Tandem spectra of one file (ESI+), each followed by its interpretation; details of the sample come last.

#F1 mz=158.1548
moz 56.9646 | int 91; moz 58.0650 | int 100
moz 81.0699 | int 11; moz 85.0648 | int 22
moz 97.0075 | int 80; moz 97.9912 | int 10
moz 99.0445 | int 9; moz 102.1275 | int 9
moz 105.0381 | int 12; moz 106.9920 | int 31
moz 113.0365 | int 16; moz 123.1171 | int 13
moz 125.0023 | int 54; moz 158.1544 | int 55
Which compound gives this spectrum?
Small ions: 102.1275 C6H16N+, 58.0650 C3H8N+. Eluted at 6.5 min.

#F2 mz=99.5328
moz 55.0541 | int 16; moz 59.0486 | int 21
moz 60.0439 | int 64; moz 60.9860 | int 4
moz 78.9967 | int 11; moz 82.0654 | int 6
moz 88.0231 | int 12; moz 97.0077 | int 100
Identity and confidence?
No confident match or formula. Eluted at 4.0 min.

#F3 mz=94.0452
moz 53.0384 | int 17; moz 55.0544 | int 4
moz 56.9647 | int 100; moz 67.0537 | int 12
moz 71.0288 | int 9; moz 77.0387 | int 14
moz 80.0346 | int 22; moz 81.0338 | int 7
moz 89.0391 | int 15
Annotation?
No confident match or formula. Eluted at 5.0 min.

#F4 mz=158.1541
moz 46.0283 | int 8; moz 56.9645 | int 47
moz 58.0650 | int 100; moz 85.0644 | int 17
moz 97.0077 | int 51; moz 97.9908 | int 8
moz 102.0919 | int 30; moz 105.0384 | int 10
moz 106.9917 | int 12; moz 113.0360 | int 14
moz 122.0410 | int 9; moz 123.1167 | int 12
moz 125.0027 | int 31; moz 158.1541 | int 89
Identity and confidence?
Best ion formula, uncertain: C9H20NO+. This scan alone may not settle the call. Eluted at 7.2 min.
Chance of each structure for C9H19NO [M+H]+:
  2,2,6,6-Tetramethyl-4-piperidinol, CC1(C)CC(O)CC(C)(C)N1, p=0.27
  not listed, p=0.73
Peaks:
  46.0283: CH4NO+ (loss of C8H16)
  58.0650: C3H8N+ (loss of C6H12O)
  85.0644: C5H9O+ (loss of C4H11N)
  102.0919: C5H12NO+ (loss of C4H8)
  123.1167: C9H15+ (loss of H2O + NH3)
  158.1541: C9H20NO+ precursor

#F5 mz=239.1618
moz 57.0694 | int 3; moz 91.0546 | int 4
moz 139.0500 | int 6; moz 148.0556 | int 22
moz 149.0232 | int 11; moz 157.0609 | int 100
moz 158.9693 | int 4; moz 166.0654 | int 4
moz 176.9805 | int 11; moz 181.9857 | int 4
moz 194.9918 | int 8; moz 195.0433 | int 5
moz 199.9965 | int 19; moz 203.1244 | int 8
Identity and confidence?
Best ion formula, uncertain: C14H23O3+. This spectrum alone may not be enough to confirm it. Much of the strong signal is not assigned to this ion. Eluted at 7.7 min.

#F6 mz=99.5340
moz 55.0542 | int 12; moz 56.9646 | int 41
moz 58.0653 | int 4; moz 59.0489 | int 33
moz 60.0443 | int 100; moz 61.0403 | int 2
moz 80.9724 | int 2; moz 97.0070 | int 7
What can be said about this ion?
Not annotated. Eluted at 6.6 min.

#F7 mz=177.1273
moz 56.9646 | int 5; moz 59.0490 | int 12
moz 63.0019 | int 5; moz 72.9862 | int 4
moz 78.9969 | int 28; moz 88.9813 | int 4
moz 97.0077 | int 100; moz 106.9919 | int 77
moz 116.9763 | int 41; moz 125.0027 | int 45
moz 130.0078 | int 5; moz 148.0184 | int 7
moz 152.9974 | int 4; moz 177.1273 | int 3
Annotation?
Best ion formula, uncertain: C12H17O+. This spectrum alone may not be enough to confirm it. Much of the strong signal is not assigned to this ion. Eluted at 5.9 min.

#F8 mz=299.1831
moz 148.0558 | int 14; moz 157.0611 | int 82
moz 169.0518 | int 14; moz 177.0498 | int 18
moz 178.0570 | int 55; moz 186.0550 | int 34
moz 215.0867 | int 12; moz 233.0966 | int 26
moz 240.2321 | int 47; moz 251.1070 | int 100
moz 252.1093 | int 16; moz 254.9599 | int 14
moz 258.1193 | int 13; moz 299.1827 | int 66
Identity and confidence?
Unassigned. Eluted at 7.4 min.

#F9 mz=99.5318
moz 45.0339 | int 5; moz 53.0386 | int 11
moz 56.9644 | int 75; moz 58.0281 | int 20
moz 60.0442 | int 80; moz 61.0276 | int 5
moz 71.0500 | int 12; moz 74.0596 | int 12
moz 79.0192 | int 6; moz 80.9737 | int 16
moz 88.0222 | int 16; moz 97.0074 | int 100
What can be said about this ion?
No confident match or formula. Eluted at 4.5 min.

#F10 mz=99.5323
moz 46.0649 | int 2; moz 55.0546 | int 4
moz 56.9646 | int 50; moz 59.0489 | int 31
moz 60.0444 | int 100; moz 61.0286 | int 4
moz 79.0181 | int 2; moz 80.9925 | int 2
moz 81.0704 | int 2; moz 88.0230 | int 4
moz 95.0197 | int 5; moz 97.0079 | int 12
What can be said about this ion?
Not annotated. Eluted at 5.8 min.

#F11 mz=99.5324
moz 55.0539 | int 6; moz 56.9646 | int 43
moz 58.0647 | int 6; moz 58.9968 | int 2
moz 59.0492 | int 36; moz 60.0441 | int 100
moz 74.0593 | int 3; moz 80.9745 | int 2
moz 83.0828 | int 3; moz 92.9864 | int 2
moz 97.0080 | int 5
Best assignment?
No confident match or formula. Eluted at 6.1 min.

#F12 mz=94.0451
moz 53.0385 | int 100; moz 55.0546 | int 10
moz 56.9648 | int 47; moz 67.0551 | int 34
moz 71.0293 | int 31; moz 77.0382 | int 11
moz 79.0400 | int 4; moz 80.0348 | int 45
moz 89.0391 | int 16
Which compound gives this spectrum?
No confident match or formula. Eluted at 5.7 min.

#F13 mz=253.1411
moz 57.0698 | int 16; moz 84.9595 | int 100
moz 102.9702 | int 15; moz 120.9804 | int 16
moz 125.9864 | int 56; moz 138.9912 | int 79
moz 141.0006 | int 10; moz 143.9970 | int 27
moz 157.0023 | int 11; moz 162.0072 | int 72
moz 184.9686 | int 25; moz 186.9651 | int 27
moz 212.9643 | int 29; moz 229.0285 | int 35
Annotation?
Small ions: 57.0698 C4H9+. Eluted at 7.5 min.

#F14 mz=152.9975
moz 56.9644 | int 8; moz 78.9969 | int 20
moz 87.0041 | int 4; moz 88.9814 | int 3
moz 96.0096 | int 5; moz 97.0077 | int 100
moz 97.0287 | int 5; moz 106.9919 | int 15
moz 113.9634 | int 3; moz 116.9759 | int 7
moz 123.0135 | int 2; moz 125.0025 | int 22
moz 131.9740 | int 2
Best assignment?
Mass differences fit CO to 125.0025, CH2O2 to 106.9919, C2H2O3 to 78.9969. Eluted at 3.8 min.

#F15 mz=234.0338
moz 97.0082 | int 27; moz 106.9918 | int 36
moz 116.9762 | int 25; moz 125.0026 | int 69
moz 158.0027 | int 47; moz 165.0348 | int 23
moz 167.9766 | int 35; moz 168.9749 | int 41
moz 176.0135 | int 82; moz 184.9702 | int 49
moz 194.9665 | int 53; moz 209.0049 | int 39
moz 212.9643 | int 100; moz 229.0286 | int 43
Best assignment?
Unknown. Eluted at 5.6 min.

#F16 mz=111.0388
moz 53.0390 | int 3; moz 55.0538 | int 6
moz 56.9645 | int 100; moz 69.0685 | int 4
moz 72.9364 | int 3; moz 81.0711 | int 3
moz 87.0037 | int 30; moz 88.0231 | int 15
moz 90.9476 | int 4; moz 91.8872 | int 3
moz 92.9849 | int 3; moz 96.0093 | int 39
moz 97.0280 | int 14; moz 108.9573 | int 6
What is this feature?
No confident match or formula. Eluted at 4.9 min.

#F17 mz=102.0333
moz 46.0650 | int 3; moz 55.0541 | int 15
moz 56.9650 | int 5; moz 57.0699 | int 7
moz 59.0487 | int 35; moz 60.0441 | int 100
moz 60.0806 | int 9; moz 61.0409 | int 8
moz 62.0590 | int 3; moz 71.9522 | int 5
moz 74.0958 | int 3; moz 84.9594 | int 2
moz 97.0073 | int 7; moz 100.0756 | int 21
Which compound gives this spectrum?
Not annotated. Eluted at 6.8 min.

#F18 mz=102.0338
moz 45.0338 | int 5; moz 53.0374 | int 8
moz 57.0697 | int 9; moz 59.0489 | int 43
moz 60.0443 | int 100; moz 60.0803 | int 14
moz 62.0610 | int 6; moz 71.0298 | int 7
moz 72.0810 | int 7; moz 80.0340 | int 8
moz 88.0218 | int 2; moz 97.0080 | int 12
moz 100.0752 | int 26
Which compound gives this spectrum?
No annotation. Eluted at 5.6 min.

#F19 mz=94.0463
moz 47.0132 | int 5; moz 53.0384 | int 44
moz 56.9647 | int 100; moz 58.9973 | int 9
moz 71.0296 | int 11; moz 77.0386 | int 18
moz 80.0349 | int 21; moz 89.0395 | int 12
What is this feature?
No annotation. Eluted at 5.0 min.

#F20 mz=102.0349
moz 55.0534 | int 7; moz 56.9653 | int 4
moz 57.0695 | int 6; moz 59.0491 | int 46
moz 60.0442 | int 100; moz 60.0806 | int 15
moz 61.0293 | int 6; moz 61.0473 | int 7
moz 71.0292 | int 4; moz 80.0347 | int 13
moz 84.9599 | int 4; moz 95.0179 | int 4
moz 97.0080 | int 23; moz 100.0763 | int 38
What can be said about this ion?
Small ions: 55.0534 C4H7+. Eluted at 5.2 min.

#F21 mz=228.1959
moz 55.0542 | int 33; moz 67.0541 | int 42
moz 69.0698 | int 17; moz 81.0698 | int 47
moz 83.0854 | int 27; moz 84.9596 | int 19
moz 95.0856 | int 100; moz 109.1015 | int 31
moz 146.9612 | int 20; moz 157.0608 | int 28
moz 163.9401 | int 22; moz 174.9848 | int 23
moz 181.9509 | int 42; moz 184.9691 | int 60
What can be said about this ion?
Ion formula C13H26NO2+; adduct and structure open. Much of the strong signal is not assigned to this ion. Eluted at 7.3 min.

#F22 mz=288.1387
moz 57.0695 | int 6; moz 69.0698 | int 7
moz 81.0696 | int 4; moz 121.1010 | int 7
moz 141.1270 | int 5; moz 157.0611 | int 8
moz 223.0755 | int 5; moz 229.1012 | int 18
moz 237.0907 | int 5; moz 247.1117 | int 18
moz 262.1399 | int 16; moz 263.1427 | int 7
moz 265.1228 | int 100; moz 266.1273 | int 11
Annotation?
Small ions: 121.1010 C9H13+, 69.0698 C5H9+, 57.0695 C4H9+. Eluted at 7.8 min.

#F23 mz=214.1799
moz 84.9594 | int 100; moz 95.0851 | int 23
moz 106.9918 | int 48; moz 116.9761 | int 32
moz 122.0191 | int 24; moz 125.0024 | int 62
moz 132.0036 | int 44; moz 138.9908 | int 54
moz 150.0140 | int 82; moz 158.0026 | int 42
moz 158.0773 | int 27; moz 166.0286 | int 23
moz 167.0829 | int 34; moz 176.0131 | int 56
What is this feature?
Unassigned. Eluted at 6.9 min.

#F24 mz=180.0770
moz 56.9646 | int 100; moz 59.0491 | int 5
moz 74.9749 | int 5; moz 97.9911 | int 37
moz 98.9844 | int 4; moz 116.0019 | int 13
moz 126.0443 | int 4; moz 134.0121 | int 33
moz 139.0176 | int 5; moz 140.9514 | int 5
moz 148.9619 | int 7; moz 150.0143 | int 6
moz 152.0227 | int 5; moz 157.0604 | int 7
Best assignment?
Small ions: 59.0491 C3H7O+. Eluted at 7.5 min.

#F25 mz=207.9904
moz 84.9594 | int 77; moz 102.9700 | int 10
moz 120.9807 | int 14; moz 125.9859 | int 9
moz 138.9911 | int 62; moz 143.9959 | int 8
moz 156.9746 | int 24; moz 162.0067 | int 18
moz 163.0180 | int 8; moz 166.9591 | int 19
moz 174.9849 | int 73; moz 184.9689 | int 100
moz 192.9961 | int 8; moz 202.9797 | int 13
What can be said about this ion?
Reads as inorganic or metal-containing ion. Eluted at 3.5 min.

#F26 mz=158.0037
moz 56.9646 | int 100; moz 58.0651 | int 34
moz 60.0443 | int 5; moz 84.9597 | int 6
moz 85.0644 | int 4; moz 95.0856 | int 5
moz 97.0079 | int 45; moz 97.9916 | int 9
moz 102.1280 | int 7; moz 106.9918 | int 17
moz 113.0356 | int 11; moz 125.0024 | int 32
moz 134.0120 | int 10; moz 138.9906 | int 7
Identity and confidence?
Not annotated. Eluted at 5.2 min.

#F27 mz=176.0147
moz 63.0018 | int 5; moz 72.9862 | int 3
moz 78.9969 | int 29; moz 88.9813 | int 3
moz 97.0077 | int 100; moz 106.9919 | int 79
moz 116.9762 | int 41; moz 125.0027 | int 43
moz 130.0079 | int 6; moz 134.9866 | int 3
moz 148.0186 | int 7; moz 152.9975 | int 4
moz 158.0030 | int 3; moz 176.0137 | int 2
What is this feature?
Probably not a sample metabolite as such: calcium adduct ion, CaC8H8O2+. Eluted at 4.4 min.

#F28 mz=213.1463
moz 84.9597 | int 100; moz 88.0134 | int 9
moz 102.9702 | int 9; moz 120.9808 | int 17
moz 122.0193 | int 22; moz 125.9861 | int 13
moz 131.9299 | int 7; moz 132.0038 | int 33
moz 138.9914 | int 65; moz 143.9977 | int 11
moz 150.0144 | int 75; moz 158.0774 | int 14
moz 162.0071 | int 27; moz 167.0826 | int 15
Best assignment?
Best ion formula, uncertain: C12H21O3+. This spectrum alone may not be enough to confirm it. Much of the strong signal is not assigned to this ion. Eluted at 6.5 min.

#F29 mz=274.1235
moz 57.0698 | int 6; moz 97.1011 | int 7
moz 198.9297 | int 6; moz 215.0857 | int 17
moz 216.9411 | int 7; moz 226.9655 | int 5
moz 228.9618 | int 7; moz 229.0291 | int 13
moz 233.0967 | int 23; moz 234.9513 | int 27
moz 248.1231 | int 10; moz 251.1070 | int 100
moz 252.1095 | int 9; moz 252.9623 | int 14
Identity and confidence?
Small ions: 97.1011 C7H13+, 57.0698 C4H9+. Eluted at 7.4 min.

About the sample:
Source: Taonia atomaria
Instrument: LCMS-qTOF
Preparation in this study: Algal surface extracted for 5 s in methanol; analysed by LC-qTOF mass spectrometry.
Extract: methanol, 5 s surface dip
Material: algal surface extract
Study: Taonia atomaria EMPREINTES project
Tags: Seaweed Surface Metabolomics
Accession: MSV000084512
